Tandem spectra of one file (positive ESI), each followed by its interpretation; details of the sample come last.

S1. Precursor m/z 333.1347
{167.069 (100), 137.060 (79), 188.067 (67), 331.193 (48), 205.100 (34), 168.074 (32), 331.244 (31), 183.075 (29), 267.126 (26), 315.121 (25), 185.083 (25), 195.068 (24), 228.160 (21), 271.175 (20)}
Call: The ion is C18H21O6+. A better scan would help confirm this. Retention time: 2.3 min.

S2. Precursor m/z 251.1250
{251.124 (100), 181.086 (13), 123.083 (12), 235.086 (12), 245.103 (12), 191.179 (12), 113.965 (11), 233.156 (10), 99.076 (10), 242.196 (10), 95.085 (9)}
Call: Ion formula probably C12H20NaO4+. A better scan would help confirm this. Retention time: 2.0 min.

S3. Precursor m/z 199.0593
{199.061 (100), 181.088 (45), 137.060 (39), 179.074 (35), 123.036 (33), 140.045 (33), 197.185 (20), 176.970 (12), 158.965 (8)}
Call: Ion formula probably C9H11O5+. Retention time: 2.9 min.

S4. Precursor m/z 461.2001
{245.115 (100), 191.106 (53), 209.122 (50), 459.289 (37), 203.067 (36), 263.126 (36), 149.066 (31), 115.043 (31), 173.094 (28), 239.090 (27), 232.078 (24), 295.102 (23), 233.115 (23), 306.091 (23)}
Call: The ion is C21H33O11+. A better scan would help confirm this. Some main peaks are unassigned, so the spectrum may be mixed. Retention time: 2.5 min.

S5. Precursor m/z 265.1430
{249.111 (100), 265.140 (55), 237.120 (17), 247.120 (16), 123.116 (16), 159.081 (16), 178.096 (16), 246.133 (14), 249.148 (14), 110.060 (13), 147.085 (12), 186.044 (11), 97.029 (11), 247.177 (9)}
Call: By mass alone: 97.029 C5H5O2+. Tentative formulas, best first: C15H21O4+ 0.37. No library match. Retention time: 2.5 min.

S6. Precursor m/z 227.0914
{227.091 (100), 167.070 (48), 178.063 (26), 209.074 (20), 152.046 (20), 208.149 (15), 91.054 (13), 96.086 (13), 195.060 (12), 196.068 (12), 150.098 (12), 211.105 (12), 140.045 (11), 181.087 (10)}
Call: Ion formula probably C11H15O5+. Possibly formed in the source. Retention time: 2.3 min.

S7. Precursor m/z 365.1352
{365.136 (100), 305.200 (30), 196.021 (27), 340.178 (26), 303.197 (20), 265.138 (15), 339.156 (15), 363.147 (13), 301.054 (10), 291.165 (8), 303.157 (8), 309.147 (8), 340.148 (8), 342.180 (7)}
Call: The ion is C20H22NaO5+. Another ion of the same compound would help confirm this. Some main peaks are unassigned, so the spectrum may be mixed. Retention time: 1.1 min.

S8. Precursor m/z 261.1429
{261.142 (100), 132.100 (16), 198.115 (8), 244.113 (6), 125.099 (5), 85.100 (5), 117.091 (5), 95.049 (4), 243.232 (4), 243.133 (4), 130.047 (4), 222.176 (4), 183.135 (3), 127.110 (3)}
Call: Ion C11H21N2O5+, likely [M+H]+ of C11H20N2O5; structure open. Retention time: 1.5 min.

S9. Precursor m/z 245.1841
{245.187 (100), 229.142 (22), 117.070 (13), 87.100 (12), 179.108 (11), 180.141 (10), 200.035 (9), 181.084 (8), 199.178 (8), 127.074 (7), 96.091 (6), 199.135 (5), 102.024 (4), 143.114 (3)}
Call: Ion formula probably C12H25N2O3+. A better scan would help confirm this. Retention time: 2.3 min.

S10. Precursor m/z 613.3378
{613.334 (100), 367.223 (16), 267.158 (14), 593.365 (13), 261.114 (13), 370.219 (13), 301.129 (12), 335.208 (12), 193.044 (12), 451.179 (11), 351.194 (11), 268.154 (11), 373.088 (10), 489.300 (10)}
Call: The ion is C26H54NaO14+. Another ion of the same compound would help confirm this. Retention time: 3.0 min.

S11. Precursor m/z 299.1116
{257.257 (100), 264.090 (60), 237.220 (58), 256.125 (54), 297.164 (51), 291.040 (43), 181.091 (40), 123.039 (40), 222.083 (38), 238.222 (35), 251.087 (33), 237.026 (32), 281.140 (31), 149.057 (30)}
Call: Ion formula probably C14H19O7+. Possibly formed in the source. Some main peaks are unassigned, so the spectrum may be mixed. Retention time: 2.3 min.

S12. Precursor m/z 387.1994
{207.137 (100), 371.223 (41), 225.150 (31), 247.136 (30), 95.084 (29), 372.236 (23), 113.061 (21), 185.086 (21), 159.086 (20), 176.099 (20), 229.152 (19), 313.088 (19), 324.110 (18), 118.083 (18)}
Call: The ion is C19H31O8+. A better scan would help confirm this. Some main peaks are unassigned, so the spectrum may be mixed. Retention time: 2.4 min.

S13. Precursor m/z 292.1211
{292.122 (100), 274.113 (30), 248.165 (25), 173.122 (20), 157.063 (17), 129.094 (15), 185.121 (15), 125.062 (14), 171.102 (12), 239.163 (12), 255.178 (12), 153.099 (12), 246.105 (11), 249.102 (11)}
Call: Ion formula probably C12H22NO5S+. A better scan would help confirm this. Retention time: 2.8 min.

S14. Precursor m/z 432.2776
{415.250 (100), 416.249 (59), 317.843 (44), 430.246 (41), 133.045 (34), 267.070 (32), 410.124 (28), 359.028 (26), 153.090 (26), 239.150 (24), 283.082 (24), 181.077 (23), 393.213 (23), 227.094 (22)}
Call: The ion is C18H42NO10+. A better scan would help confirm this. Some main peaks are unassigned, so the spectrum may be mixed. Retention time: 2.6 min.

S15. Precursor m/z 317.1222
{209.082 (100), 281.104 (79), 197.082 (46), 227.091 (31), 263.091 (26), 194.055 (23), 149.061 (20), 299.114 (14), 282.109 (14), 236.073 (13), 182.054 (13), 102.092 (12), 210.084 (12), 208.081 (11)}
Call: The ion is C14H21O8+. Possibly formed in the source. Retention time: 2.3 min.

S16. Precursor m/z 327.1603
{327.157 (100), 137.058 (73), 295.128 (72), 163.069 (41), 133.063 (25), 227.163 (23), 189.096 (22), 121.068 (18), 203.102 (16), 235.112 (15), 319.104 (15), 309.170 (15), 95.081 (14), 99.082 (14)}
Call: The ion is C20H23O4+. A better scan would help confirm this. Some main peaks are unassigned, so the spectrum may be mixed. Retention time: 3.0 min.

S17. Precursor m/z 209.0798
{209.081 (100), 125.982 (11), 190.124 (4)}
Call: Ion formula probably C11H13O4+. A better scan would help confirm this. Retention time: 2.2 min.

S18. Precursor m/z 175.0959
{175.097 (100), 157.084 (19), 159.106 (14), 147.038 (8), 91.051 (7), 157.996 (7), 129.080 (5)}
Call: Ion C8H15O4+, likely [M+H]+ of C8H14O4; structure open. Retention time: 2.7 min.

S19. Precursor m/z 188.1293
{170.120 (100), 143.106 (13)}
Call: Ion formula probably C9H18NO3+. A better scan would help confirm this. Retention time: 2.5 min.

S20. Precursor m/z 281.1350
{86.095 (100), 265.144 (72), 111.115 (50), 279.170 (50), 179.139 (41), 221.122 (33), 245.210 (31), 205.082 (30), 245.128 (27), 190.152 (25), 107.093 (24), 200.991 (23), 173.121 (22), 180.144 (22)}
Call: By mass alone: 111.115 C8H15+, 86.095 C5H12N+. No confident formula. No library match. Retention time: 2.5 min.

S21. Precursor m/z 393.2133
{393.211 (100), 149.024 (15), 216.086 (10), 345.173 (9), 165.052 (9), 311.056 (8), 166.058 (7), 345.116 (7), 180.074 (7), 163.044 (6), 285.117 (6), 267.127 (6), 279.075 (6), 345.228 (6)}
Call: Tentative formulas, best first: C16H33N4O5S+ 0.12. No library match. Retention time: 2.4 min.

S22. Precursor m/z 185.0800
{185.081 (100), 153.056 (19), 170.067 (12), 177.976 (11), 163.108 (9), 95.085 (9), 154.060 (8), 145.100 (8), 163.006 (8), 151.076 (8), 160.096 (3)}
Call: The ion is C9H13O4+. A better scan would help confirm this. Retention time: 2.2 min.

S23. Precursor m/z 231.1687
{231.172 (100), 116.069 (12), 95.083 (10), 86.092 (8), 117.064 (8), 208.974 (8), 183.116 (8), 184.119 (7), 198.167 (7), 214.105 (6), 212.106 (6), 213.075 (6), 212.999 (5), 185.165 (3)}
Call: Ion formula probably C11H23N2O3+. A better scan would help confirm this. Retention time: 1.5 min.

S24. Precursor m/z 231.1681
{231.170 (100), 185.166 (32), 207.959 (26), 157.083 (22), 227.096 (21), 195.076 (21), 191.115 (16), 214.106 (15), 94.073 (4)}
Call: The ion is C11H23N2O3+. A better scan would help confirm this. Retention time: 1.1 min.

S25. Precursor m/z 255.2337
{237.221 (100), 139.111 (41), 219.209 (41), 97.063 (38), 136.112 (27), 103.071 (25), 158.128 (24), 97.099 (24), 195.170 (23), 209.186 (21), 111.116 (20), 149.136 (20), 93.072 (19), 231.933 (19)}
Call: The ion is C16H31O2+. A better scan would help confirm this. Retention time: 0.8 min.

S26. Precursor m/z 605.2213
{605.222 (100) "C28H38NaO13+ (precursor)", 249.111 (6), 174.078 (3), 603.199 (3), 303.085 (3), 270.138 (3), 181.119 (3) "C9H18NaO2+", 213.072 (3) "C8H14NaO5+", 279.127 (3), 201.103 (2), 193.092 (2), 305.146 (2), 590.189 (2), 266.126 (2)}
Call: [M+Na]+ of C28H38O13; a weak lead is Lyoniresinol 9'-glucoside, COc1cc(C2c3c(cc(OC)c(O)c3OC)CC(CO)C2COC2OC(CO)C(O)C(O)C2O)cc(OC)c1O or something close to it. A better scan would help confirm this. Retention time: 2.7 min.
Candidates for C28H38O13 [M+Na]+, with the chance of each: 0.58 Lyoniresinol 9'-glucoside, COc1cc(C2c3c(cc(OC)c(O)c3OC)CC(CO)C2COC2OC(CO)C(O)C(O)C2O)cc(OC)c1O | 0.42 not listed

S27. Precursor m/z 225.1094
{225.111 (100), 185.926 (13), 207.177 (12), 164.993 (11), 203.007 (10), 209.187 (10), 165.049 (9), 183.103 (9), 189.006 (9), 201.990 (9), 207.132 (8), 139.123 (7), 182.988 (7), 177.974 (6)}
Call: Ion formula probably C10H18NaO4+. A better scan would help confirm this. Retention time: 1.8 min.

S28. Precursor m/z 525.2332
{327.156 (100) "C20H23O4+", 137.059 (69) "C8H9O2+", 345.169 (66) "C20H25O5+", 133.064 (50) "C9H9O+", 267.158 (45) "C15H23O4+", 163.075 (44) "C10H11O2+", 159.079 (36) "C11H11O+", 285.130 (34), 265.145 (30) "C15H21O4+", 221.119 (28), 177.096 (25), 268.161 (20), 416.179 (19), 181.053 (19)}
Call: Ion C26H37O11+, likely [M+H]+ of C26H36O11; structure open. Retention time: 3.0 min.
Candidates for C26H36O11 [M+H]+, with the chance of each: 0.37 Secoisolariciresinol monoglucoside, COc1cc(CC(CO)C(COC2OC(CO)C(O)C(O)C2O)Cc2ccc(O)c(OC)c2)ccc1O | 0.09 COc1cc(CC(CO)C(CO)Cc2ccc(OC3OC(CO)C(O)C(O)C3O)c(OC)c2)ccc1O | 0.54 not listed

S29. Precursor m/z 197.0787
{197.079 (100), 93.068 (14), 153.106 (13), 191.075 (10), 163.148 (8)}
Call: Ion formula probably C8H14NaO4+. A better scan would help confirm this. Retention time: 2.6 min.

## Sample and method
Species: Homo sapiens
Instrument: maXis
Preparation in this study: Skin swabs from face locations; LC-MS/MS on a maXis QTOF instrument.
This injection: material: facial skin swab; treatment: Colgate facial cleanser; time: day 14, 24 hours after use
Project: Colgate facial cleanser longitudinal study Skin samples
